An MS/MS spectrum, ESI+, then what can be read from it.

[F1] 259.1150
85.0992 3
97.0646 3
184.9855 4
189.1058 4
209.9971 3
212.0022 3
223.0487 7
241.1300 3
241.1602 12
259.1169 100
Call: Tentative composition C10H20NaO6+. This ion alone may not settle the call. RT 0.7 min.

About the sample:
Instrument: maXis
Sample metadata: method: RP C18 LC-MS/MS positive, maXis qTOF; run type: blank
Title: AMG 500 antibiotics 09222016
MassIVE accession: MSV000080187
